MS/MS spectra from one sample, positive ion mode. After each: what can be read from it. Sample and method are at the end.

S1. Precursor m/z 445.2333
  81.0702 [3] C6H9+
  95.0856 [3] C7H11+
  107.0856 [3] C8H11+
  109.1014 [4] C8H13+
  177.0293 [3] C4H11NaO4P+
  179.0680 [13] C8H12NaO3+
  259.0344 [13] C8H13NaO6P+ (loss of C12H26O)
  287.1021 [5] C11H21NaO5P+ (loss of C9H18O2)
  315.0970 [17] C12H21NaO6P+ (loss of C8H18O)
  333.1075 [7] C12H23NaO7P+ (loss of C8H16)
  343.1649 [7] C15H29NaO5P+ (loss of C5H10O2)
  371.1597 [4] C16H29NaO6P+ (loss of C4H10O)
  389.1702 [18] C16H31NaO7P+ (loss of C4H8)
  445.2331 [100] C20H39NaO7P+ (precursor)
What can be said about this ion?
[M+Na]+ of C20H39O7P; best candidate, uncertain: dibutyl 2-dibutoxyphosphorylbutanedioate, CCCCOC(=O)CC(C(=O)OCCCC)P(=O)(OCCCC)OCCCC. Estimated probability 0.51. tR 405 s.
Ranked candidates for C20H39O7P [M+Na]+: dibutyl 2-dibutoxyphosphorylbutanedioate, CCCCOC(=O)CC(C(=O)OCCCC)P(=O)(OCCCC)OCCCC (0.51); CC(C)COC(=O)CC(C(=O)OCC(C)C)P(=O)(OCC(C)C)OCC(C)C (in silico) (0.06); something else (0.43)

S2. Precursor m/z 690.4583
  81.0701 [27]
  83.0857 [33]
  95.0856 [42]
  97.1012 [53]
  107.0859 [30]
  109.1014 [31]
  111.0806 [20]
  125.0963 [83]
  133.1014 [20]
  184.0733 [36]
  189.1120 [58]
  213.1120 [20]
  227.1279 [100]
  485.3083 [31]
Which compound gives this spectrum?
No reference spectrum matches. Candidate ion formulas, none certain: C39H64NO9+ 0.69. Assuming C39H64NO9+: fragment formulas: 227.1279 C12H19O4+, 213.1120 C11H17O4+, 189.1120 C9H17O4+, 111.0806 C7H11O+, 109.1014 C8H13+, 107.0859 C8H11+, 97.1012 C7H13+, 95.0856 C7H11+, 83.0857 C6H11+, 81.0701 C6H9+. tR 401 s.

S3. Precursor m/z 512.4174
  85.1014 [23] C6H13+
  87.0442 [4] C4H7O2+
  89.0599 [100] C4H9O2+
  97.1013 [4]
  99.1169 [3]
  111.1170 [2]
  117.0911 [4] C6H13O2+
  133.0860 [44]
  177.1123 [11] C8H17O4+
  239.1493 [3]
  257.2480 [4] C16H33O2+
  301.2742 [3]
  327.2017 [5] C14H31O8+ (loss of C12H27N)
  495.3898 [10] C26H55O8+ (loss of NH3)
Identity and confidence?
Likely Dodecylheptaglycol, CCCCCCCCCCCCOCCOCCOCCOCCOCCOCCOCCO or a close isomer (C26H54O8, [M+NH4]+). Likely class: Organooxygen compounds. Estimated probability 0.70. tR 393 s.
Ranked candidates for C26H54O8 [M+NH4]+: Dodecylheptaglycol, CCCCCCCCCCCCOCCOCCOCCOCCOCCOCCOCCO (0.70); something else (0.30)

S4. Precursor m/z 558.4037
  81.0701 [53] C6H9+
  83.0858 [30] C6H11+
  93.0700 [34] C7H9+
  95.0857 [40] C7H11+
  97.1013 [65] C7H13+
  107.0856 [37] C8H11+
  109.1015 [32] C8H13+
  125.0962 [82]
  189.1123 [64] C9H17O4+
  227.1280 [100] C12H19O4+
  245.1386 [73] C12H21O5+
  279.2327 [33] C18H31O2+
  353.2689 [32] C21H37O4+
  523.3633 [64] C30H51O7+ (loss of H2O + NH3)
Which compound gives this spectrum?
Best ion formula, uncertain: C30H56NO8+. tR 402 s.

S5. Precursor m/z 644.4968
  85.1014 [20] C6H13+
  87.0442 [7] C4H7O2+
  89.0599 [100] C4H9O2+
  95.0856 [3]
  97.1012 [5] C7H13+
  107.0857 [2]
  111.1170 [3]
  117.0910 [8] C6H13O2+
  133.0860 [46]
  177.1124 [14] C8H17O4+
  221.1376 [3]
  257.2472 [6] C16H33O2+
  301.2731 [4]
  627.4675 [8] C32H67O11+ (loss of NH3)
Annotation?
[M+NH4]+ of C32H66O11; a weak lead is CCCCCCCCCCCCOCCOCCOCCOCCOCCOCCOCCOCCOCCOCCO or something close to it. Estimated probability 0.67. tR 392 s.
Ranked candidates for C32H66O11 [M+NH4]+: CCCCCCCCCCCCOCCOCCOCCOCCOCCOCCOCCOCCOCCOCCO (0.67); CC(C)CC(C)CC(CC(C)C)OCCOCCOCCOCCOCCOCCOCCOCCOCCOCCO (0.03); something else (0.30)

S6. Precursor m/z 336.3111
  81.0701 [12] C6H9+
  83.0858 [6] C6H11+
  85.1014 [20] C6H13+
  89.0599 [100]
  95.0855 [13] C7H11+
  97.1013 [8] C7H13+
  107.0704 [6] C4H11O3+
  109.1015 [8] C8H13+
  119.0856 [4] C9H11+
  123.1169 [4] C9H15+
  133.0862 [21]
  151.0967 [44] C6H15O4+ (loss of C12H27N)
  301.2906 [4]
  319.2825 [20]
Identity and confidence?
Likely Triethylene Glycol Monododecyl Ether, CCCCCCCCCCCCOCCOCCOCCO or a close isomer (C18H38O4, [M+NH4]+). Likely class: Organooxygen compounds. Estimated probability 0.78. tR 399 s.
Ranked candidates for C18H38O4 [M+NH4]+: Triethylene Glycol Monododecyl Ether, CCCCCCCCCCCCOCCOCCOCCO (0.78); 2-[2-[2-(3-methylundecoxy)ethoxy]ethoxy]ethanol, CCCCCCCCC(C)CCOCCOCCOCCO (0.03); something else (0.19)

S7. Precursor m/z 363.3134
  81.0701 [10] C6H9+
  85.1014 [15] C6H13+
  89.0599 [100]
  93.0701 [10] C7H9+
  95.0854 [11] C7H11+
  105.0699 [7] C8H9+
  107.0859 [10] C8H11+
  109.0649 [7] C7H9O+
  109.1013 [10] C8H13+
  121.1014 [9]
  125.0964 [7]
  133.0861 [28]
  133.1012 [7]
  195.1228 [13] C8H19O5+ (loss of C12H24)
What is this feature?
[M+H]+ of C20H42O5; a weak lead is 3,6,9,12-Tetraoxatetracosan-1-ol, CCCCCCCCCCCCOCCOCCOCCOCCO or something close to it. Likely class: Organooxygen compounds. Estimated probability 0.56. tR 400 s.
Ranked candidates for C20H42O5 [M+H]+: 3,6,9,12-Tetraoxatetracosan-1-ol, CCCCCCCCCCCCOCCOCCOCCOCCO (0.29); 2-[2-[2-[2-(3-methylundecoxy)ethoxy]ethoxy]ethoxy]ethanol, CCCCCCCCC(C)CCOCCOCCOCCOCCO (0.03); something else (0.68)

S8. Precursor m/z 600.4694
  85.1014 [18] C6H13+
  87.0442 [6] C4H7O2+
  89.0599 [100] C4H9O2+
  97.1013 [4] C7H13+
  111.1169 [3]
  117.0911 [6] C6H13O2+
  133.0860 [45]
  177.1123 [15] C8H17O4+
  221.1382 [4]
  257.2478 [6] C16H33O2+
  301.2743 [4] C18H37O3+
  415.2544 [3]
  583.4429 [8] C30H63O10+ (loss of NH3)
  600.4734 [3] C30H66NO10+ (precursor)
Which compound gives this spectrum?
[M+NH4]+ of C30H62O10; a weak lead is CCCCCCCCCCOCC(C)OCC(C)OCCOCCOCCOCCOCCOCCOCCO or something close to it. Likely class: Organooxygen compounds. Estimated probability 0.50. tR 393 s.
Ranked candidates for C30H62O10 [M+NH4]+: CCCCCCCCCCOCC(C)OCC(C)OCCOCCOCCOCCOCCOCCOCCO (0.50); Polidocanol, CCCCCCCCCCCCOCCOCCOCCOCCOCCOCCOCCOCCOCCO (0.03); something else (0.47)

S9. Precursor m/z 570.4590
  83.0857 [3]
  85.1014 [17] C6H13+
  87.0442 [6] C4H7O2+
  89.0599 [100] C4H9O2+
  97.1013 [4]
  99.1168 [2]
  117.0911 [5] C6H13O2+
  133.0860 [43]
  177.1123 [12] C8H17O4+
  221.1387 [2]
  271.2637 [4] C17H35O2+
  315.2897 [3]
  371.2277 [4] C16H35O9+ (loss of C13H29N)
  553.4315 [8] C29H61O9+ (loss of NH3)
What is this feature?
Ion C29H64NO9+, likely [M+NH4]+ of C29H60O9; structure open. Likely class: Organooxygen compounds. Estimated probability 0.98. tR 413 s.
Ranked candidates for C29H60O9 [M+NH4]+: CCCCCCCCCCCCCOCCOCCOCCOCCOCCOCCOCCOCCO (0.24); CCCCCCCCCCCCOCCOCCOCCOCCOCCOCCOCCOCCOC (0.04); CC(C)CCCCCCCCCCOCCOCCOCCOCCOCCOCCOCCOCCO (0.03); something else (0.69)

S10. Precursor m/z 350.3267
  81.0703 [6] C6H9+
  85.1014 [44] C6H13+
  89.0599 [100]
  106.0317 [4]
  107.0706 [8] C4H11O3+
  133.0861 [30]
  141.1289 [4]
  151.0966 [84] C6H15O4+ (loss of C13H29N)
  220.1423 [6]
  231.1913 [5]
  333.3004 [41] C19H41O4+ (loss of NH3)
Annotation?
[M+NH4]+ of C19H40O4; a weak lead is 2-[2-(2-tridecoxyethoxy)ethoxy]ethanol, CCCCCCCCCCCCCOCCOCCOCCO or something close to it. Likely class: Organooxygen compounds. Estimated probability 0.56. tR 400 s.
Ranked candidates for C19H40O4 [M+NH4]+: 2-[2-(2-tridecoxyethoxy)ethoxy]ethanol, CCCCCCCCCCCCCOCCOCCOCCO (0.56); something else (0.44)

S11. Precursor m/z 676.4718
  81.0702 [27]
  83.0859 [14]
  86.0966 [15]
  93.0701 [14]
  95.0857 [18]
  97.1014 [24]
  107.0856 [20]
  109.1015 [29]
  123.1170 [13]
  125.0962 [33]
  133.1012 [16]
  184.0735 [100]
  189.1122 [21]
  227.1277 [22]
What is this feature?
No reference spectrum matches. No formula scored well. Small ions: 123.1170 C9H15+, 109.1015 C8H13+, 107.0856 C8H11+, 97.1014 C7H13+, 95.0857 C7H11+, 93.0701 C7H9+, 86.0966 C5H12N+, 83.0859 C6H11+, 81.0702 C6H9+. tR 407 s.

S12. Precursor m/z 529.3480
  81.0701 [7] C6H9+
  89.0599 [19]
  93.0700 [9] C7H9+
  95.0857 [15] C7H11+
  107.0856 [10] C8H11+
  109.1015 [8] C8H13+
  121.1012 [10]
  125.0962 [10]
  133.1012 [7]
  147.1169 [8] C11H15+
  191.1797 [9] C14H23+
  387.2516 [16] C22H36NaO4+ (loss of C8H14O2)
  413.2670 [8] C24H38NaO4+ (loss of C6H12O2)
  529.3490 [100] C30H50NaO6+ (precursor)
What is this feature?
Best ion formula, uncertain: C30H50NaO6+. This scan alone may not settle the call. Estimated probability 0.75. tR 415 s.

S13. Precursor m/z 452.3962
  83.0858 [4] C6H11+
  85.1014 [24] C6H13+
  87.0441 [3]
  89.0599 [100]
  97.1012 [3]
  111.1170 [3]
  133.0860 [46]
  151.0966 [3]
  177.1121 [8]
  195.1227 [3]
  227.2016 [2]
  239.1491 [20] C10H23O6+
  285.2794 [3]
  435.3687 [27] C24H51O6+ (loss of NH3)
What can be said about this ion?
Likely CCCCCCCCCCCCCCOCCOCCOCCOCCOCCO or a close isomer (C24H50O6, [M+NH4]+). Estimated probability 0.73. tR 411 s.
Ranked candidates for C24H50O6 [M+NH4]+: CCCCCCCCCCCCCCOCCOCCOCCOCCOCCO (0.73); something else (0.27)

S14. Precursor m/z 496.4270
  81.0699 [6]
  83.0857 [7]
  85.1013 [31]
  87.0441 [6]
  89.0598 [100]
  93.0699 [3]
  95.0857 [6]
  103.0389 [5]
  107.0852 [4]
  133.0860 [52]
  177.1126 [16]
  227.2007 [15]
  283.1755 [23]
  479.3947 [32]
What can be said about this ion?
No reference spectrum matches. No formula scored well. Small ions: 103.0389 C4H7O3+, 95.0857 C7H11+, 89.0598 C4H9O2+, 87.0441 C4H7O2+, 85.1013 C6H13+, 83.0857 C6H11+, 81.0699 C6H9+. Possible markers: 89.0598 (polyethylene glycol unit). tR 409 s.

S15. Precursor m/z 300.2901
  81.0701 [20] C6H9+
  83.0857 [15] C6H11+
  85.1014 [27] C6H13+
  95.0857 [39] C7H11+
  97.1013 [9] C7H13+
  109.1013 [22] C8H13+ (loss of C10H25NO2)
  123.1168 [8] C9H15+ (loss of C9H23NO2)
  211.8229 [5]
  246.2301 [5]
  282.2789 [34] C18H36NO+ (loss of H2O)
  283.2635 [100] C18H35O2+ (loss of NH3)
  300.2905 [90] C18H38NO2+ (precursor)
Which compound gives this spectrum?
Likely Palmitoylethanolamide, CCCCCCCCCCCCCCCC(=O)NCCO or a close isomer (C18H37NO2, [M+H]+). Estimated probability 0.76. tR 404 s.
Ranked candidates for C18H37NO2 [M+H]+: Palmitoylethanolamide, CCCCCCCCCCCCCCCC(=O)NCCO (0.76); 2-aminoethyl hexadecanoate, CCCCCCCCCCCCCCCC(=O)OCCN (0.04); something else (0.20)

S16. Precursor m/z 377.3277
  81.0701 [2]
  83.0856 [3]
  85.1013 [26] C6H13+
  89.0598 [100]
  95.0855 [4]
  97.1014 [3]
  107.0704 [6] C4H11O3+
  107.0856 [3]
  109.1014 [3]
  133.0860 [39]
  151.0966 [6] C6H15O4+
  177.1116 [6]
  195.1228 [28] C8H19O5+ (loss of C13H26)
  377.3272 [10] C21H45O5+ (precursor)
Annotation?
[M+H]+ of C21H44O5; a weak lead is 2-[2-[2-(2-tridecoxyethoxy)ethoxy]ethoxy]ethanol, CCCCCCCCCCCCCOCCOCCOCCOCCO or something close to it. Estimated probability 0.62. tR 405 s.
Ranked candidates for C21H44O5 [M+H]+: 2-[2-[2-(2-tridecoxyethoxy)ethoxy]ethoxy]ethanol, CCCCCCCCCCCCCOCCOCCOCCOCCO (0.62); something else (0.38)

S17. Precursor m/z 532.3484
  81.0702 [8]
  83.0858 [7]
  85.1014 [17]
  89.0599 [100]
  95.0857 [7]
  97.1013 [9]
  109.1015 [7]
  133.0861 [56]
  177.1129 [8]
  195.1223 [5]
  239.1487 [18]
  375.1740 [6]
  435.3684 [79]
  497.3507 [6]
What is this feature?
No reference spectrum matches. No formula scored well. Small ions: 109.1015 C8H13+, 97.1013 C7H13+, 95.0857 C7H11+, 89.0599 C4H9O2+, 85.1014 C6H13+, 83.0858 C6H11+, 81.0702 C6H9+. Possible markers: 89.0599 (polyethylene glycol unit). tR 414 s.

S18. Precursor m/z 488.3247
  83.0857 [3]
  85.1014 [16] C6H13+
  89.0599 [100] C4H9O2+
  97.1013 [4] C7H13+
  99.1170 [2]
  107.0704 [5] C4H11O3+
  111.1169 [2]
  133.0860 [41]
  151.0965 [6] C6H15O4+
  177.1124 [10] C8H17O4+
  195.1228 [31] C8H19O5+
  285.2784 [3]
  391.3421 [77] C22H47O5+ (loss of H3NO3S)
What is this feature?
Likely CCCCCCCCCCCCCCOCCOCCOCCOCCOS(=O)(=O)O or a close isomer (C22H46O8S, [M+NH4]+). Estimated probability 0.74. tR 408 s.
Ranked candidates for C22H46O8S [M+NH4]+: CCCCCCCCCCCCCCOCCOCCOCCOCCOS(=O)(=O)O (0.74); something else (0.26)

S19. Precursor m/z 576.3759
  83.0857 [6] C6H11+
  85.1014 [18] C6H13+
  89.0599 [100] C4H9O2+
  93.0700 [3]
  95.0859 [4]
  97.1015 [5] C7H13+
  107.0859 [4]
  109.1015 [3]
  133.0861 [44]
  177.1124 [14] C8H17O4+
  283.1744 [9] C12H27O7+
  285.2786 [7] C18H37O2+
  479.3945 [46] C26H55O7+ (loss of H3NO3S)
  496.4244 [5]
Identity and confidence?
[M+NH4]+ of C26H54O10S; a weak lead is CCCCCCCCCCCCCCOCCOCCOCCOCCOCCOCCOS(=O)(=O)O or something close to it. Estimated probability 0.53. tR 415 s.
Ranked candidates for C26H54O10S [M+NH4]+: CCCCCCCCCCCCCCOCCOCCOCCOCCOCCOCCOS(=O)(=O)O (0.53); something else (0.47)

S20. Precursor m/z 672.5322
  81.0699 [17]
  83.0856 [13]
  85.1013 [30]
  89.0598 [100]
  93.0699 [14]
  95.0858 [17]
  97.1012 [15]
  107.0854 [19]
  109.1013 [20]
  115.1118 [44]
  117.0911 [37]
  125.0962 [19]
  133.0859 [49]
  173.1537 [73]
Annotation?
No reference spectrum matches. No formula scored well. Small ions: 117.0911 C6H13O2+, 115.1118 C7H15O+, 109.1013 C8H13+, 107.0854 C8H11+, 97.1012 C7H13+, 95.0858 C7H11+, 93.0699 C7H9+, 89.0598 C4H9O2+, 85.1013 C6H13+, 83.0856 C6H11+, 81.0699 C6H9+. Possible markers: 89.0598 (polyethylene glycol unit). tR 411 s.

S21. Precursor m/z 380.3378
  85.1014 [17] C6H13+
  89.0599 [100]
  97.1012 [2]
  107.0704 [5] C4H11O3+
  133.0861 [34]
  151.0967 [6] C6H15O4+
  177.1123 [7]
  195.1229 [22] C8H19O5+ (loss of C12H27N)
  257.2473 [2]
  363.3109 [28] C20H43O5+ (loss of NH3)
Best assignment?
Likely 3,6,9,12-Tetraoxatetracosan-1-ol, CCCCCCCCCCCCOCCOCCOCCOCCO or a close isomer (C20H42O5, [M+NH4]+). Likely class: Organooxygen compounds. Estimated probability 0.83. tR 397 s.
Ranked candidates for C20H42O5 [M+NH4]+: 3,6,9,12-Tetraoxatetracosan-1-ol, CCCCCCCCCCCCOCCOCCOCCOCCO (0.83); 2-[2-[2-[2-(3-methylundecoxy)ethoxy]ethoxy]ethoxy]ethanol, CCCCCCCCC(C)CCOCCOCCOCCOCCO (0.06); something else (0.11)

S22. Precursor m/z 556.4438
  83.0857 [2]
  85.1014 [18] C6H13+
  87.0443 [5] C4H7O2+
  89.0599 [100] C4H9O2+
  97.1013 [3]
  99.1167 [2]
  117.0911 [5] C6H13O2+
  133.0860 [41]
  177.1123 [12] C8H17O4+
  221.1388 [2]
  257.2477 [6] C16H33O2+
  301.2742 [3]
  371.2285 [4]
  539.4158 [9] C28H59O9+ (loss of NH3)
What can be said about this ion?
[M+NH4]+ of C28H58O9; a weak lead is Octaethylene glycol monododecyl ether, CCCCCCCCCCCCOCCOCCOCCOCCOCCOCCOCCOCCO or something close to it. Likely class: Organooxygen compounds. Estimated probability 0.58. tR 394 s.
Ranked candidates for C28H58O9 [M+NH4]+: Octaethylene glycol monododecyl ether, CCCCCCCCCCCCOCCOCCOCCOCCOCCOCCOCCOCCO (0.58); something else (0.42)

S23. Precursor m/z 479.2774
  81.0701 [11] C6H9+
  95.0856 [10] C7H11+
  107.0857 [10] C8H11+
  109.1010 [8] C8H13+
  121.1013 [8]
  125.0962 [8]
  137.0000 [76] C3H6O4P+
  147.0211 [7] C5H8O3P+
  191.0104 [27] C6H8O5P+
  200.9951 [13] C7H6O5P+
  219.0056 [100] C7H8O6P+
  275.0685 [12]
  293.0799 [8] C11H18O7P+ (loss of C12H26O)
  349.1425 [15] C15H26O7P+ (loss of C8H18O)
Annotation?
Best ion formula, uncertain: C23H44O8P+. Estimated probability 0.51. tR 402 s.

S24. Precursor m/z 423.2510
  134.9842 [5] C3H4O4P+
  152.9948 [30] C3H6O5P+
  162.9792 [27] C4H4O5P+
  180.9897 [100] C4H6O6P+
  199.0002 [4]
  237.0525 [9] C8H14O6P+ (loss of C12H26O)
  293.1151 [2]
  311.1256 [3]
Best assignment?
[M+H]+ of C20H39O7P; best candidate, uncertain: dibutyl 2-dibutoxyphosphorylbutanedioate, CCCCOC(=O)CC(C(=O)OCCCC)P(=O)(OCCCC)OCCCC. Estimated probability 0.64. tR 405 s.
Ranked candidates for C20H39O7P [M+H]+: dibutyl 2-dibutoxyphosphorylbutanedioate, CCCCOC(=O)CC(C(=O)OCCCC)P(=O)(OCCCC)OCCCC (0.64); something else (0.36)

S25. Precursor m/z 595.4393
  81.0702 [11] C6H9+
  95.0857 [15] C7H11+
  105.0699 [10] C8H9+
  107.0857 [17] C8H11+
  109.1014 [11] C8H13+
  119.0857 [15] C9H11+
  121.1014 [10]
  133.1012 [11]
  135.0806 [8]
  145.1012 [8] C11H13+
  229.1592 [8] C16H21O+
  435.3269 [9] C30H43O2+ (loss of C8H16O3)
  577.4261 [25] C38H57O4+ (loss of H2O)
  595.4393 [100] C38H59O5+ (precursor)
Annotation?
Best ion formula, uncertain: C38H59O5+. This scan alone may not settle the call. Estimated probability 0.65. tR 404 s.

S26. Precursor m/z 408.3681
  81.0702 [2]
  83.0856 [3]
  85.1014 [24] C6H13+
  87.0440 [2]
  89.0599 [100]
  95.0855 [3]
  97.1014 [4]
  107.0704 [6] C4H11O3+
  111.1166 [2]
  133.0861 [38]
  151.0968 [4] C6H15O4+
  177.1122 [7]
  195.1228 [30] C8H19O5+
  391.3425 [35] C22H47O5+ (loss of NH3)
Annotation?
[M+NH4]+ of C22H46O5; a weak lead is 2-[2-[2-(2-tetradecoxyethoxy)ethoxy]ethoxy]ethanol, CCCCCCCCCCCCCCOCCOCCOCCOCCO or something close to it. Estimated probability 0.68. tR 409 s.
Ranked candidates for C22H46O5 [M+NH4]+: 2-[2-[2-(2-tetradecoxyethoxy)ethoxy]ethoxy]ethanol, CCCCCCCCCCCCCCOCCOCCOCCOCCO (0.68); something else (0.32)

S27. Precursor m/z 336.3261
  79.0545 [12] C6H7+
  81.0701 [31] C6H9+
  83.0857 [19] C6H11+
  95.0856 [32] C7H11+
  97.1013 [33] C7H13+
  99.0805 [22] C6H11O+
  107.0856 [23] C8H11+
  109.1013 [22] C8H13+
  125.0962 [28]
  164.1071 [48]
  192.1384 [100]
  290.2116 [47]
  301.2888 [11] C22H37+ (loss of H2O + NH3)
  319.3001 [21] C22H39O+ (loss of NH3)
Which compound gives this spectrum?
Best ion formula, uncertain: C22H42NO+. Estimated probability 0.84. tR 406 s.

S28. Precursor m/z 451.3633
  81.0703 [12] C6H9+
  85.1013 [19] C6H13+
  89.0598 [100]
  95.0856 [16] C7H11+
  97.1014 [6] C7H13+
  107.0853 [9] C8H11+
  109.1012 [8] C8H13+
  119.0856 [6] C9H11+
  121.1014 [7]
  125.0961 [6]
  133.0860 [34]
  135.1168 [6] C10H15+
  147.1173 [6] C11H15+
  177.1121 [8]
Annotation?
Best ion formula, uncertain: C24H51O7+. Another ion of the same compound would help confirm this. Estimated probability 0.72. tR 397 s.

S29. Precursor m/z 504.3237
  263.0470 [25] C13H12O4P+
  319.1098 [56] C17H20O4P+ (loss of C12H27N)
  375.1724 [100] C21H28O4P+ (loss of C8H19N)
  431.2351 [31] C25H36O4P+ (loss of C4H11N)
  487.2972 [19] C29H44O4P+ (loss of NH3)
  504.3307 [5]
What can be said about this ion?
[M+NH4]+ of C29H43O4P; best candidate, uncertain: CC(C)(C)c1cc2c(c(C(C)(C)C)c1)OP(=O)(O)Oc1c(cc(C(C)(C)C)cc1C(C)(C)C)C2. Estimated probability 0.63. tR 414 s.
Ranked candidates for C29H43O4P [M+NH4]+: CC(C)(C)c1cc2c(c(C(C)(C)C)c1)OP(=O)(O)Oc1c(cc(C(C)(C)C)cc1C(C)(C)C)C2 (0.63); something else (0.37)

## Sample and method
Study organism: Homo sapiens
MS platform: Q Exactive
Extract: ethanol
Material: surface swab
Setting: house
Title: Homechem LCMS data
MassIVE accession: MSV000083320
